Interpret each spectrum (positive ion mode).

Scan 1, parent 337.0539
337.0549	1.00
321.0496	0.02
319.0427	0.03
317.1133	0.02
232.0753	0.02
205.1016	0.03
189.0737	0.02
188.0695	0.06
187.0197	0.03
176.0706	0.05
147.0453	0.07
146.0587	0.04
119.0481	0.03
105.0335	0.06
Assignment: Best ion formula, uncertain: C13H14NaO9+. This scan alone may not settle the call. Elutes at 1.1 min.

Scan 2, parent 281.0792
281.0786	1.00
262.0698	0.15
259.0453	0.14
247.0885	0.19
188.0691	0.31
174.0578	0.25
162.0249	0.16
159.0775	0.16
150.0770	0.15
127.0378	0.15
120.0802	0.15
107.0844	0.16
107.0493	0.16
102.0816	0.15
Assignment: By mass alone: 120.0802 C8H10N+, 107.0493 C7H7O+. Commonly read as 120.0802 (phenylalanine immonium), though other structures fit. No confident formula. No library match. Elutes at 1.1 min.

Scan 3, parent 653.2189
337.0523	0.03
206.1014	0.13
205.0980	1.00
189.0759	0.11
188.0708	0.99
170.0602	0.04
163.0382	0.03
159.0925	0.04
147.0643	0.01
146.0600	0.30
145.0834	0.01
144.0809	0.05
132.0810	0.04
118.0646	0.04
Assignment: Formula candidates: C29H37N2O15+ 0.15. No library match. Elutes at 1.2 min.

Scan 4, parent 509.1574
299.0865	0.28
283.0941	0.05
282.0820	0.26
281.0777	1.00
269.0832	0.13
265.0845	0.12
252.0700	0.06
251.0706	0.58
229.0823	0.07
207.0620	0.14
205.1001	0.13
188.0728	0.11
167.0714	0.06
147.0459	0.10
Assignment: Likely metal adduct ion. Estimated probability 0.57. Elutes at 1.1 min.

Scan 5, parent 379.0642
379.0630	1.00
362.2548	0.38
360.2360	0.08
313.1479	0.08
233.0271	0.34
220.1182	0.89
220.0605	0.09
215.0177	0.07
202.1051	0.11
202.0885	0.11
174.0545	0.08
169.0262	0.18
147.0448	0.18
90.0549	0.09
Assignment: Ion formula C15H16NaO10+; adduct and structure open. Elutes at 1.2 min.

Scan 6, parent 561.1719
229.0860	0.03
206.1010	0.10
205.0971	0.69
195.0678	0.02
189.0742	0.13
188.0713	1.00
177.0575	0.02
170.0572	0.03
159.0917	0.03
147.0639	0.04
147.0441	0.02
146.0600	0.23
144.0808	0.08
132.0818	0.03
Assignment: By mass alone: 144.0808 C10H10N+. Formula candidates: C18H35N4O12P2+ 0.12. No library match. Elutes at 1.2 min.

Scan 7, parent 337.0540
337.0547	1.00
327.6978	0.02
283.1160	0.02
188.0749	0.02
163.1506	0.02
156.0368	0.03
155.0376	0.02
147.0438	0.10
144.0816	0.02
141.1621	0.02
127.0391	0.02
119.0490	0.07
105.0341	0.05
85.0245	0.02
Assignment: Best ion formula, uncertain: C13H14NaO9+. This scan alone may not settle the call. Elutes at 1.1 min.

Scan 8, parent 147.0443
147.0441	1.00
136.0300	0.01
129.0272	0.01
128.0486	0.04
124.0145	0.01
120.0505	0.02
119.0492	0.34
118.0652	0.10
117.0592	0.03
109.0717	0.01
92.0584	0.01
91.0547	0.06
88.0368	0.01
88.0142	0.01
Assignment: Ion formula C9H7O2+; adduct and structure open. This scan alone may not settle the call. Estimated probability 0.97. Elutes at 1.1 min.
Peak assignments: m/z 91.0547 C7H7+; m/z 119.0492 C8H7O+; m/z 147.0441 C9H7O2+ precursor

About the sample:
Sample origin: Citrus sinensis
Mass spectrometer: maXis 4G
Preparation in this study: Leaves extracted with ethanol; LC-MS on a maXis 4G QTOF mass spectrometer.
Material: leaf
Method: maXis 4G LC-MS
Extract: ethanol
Data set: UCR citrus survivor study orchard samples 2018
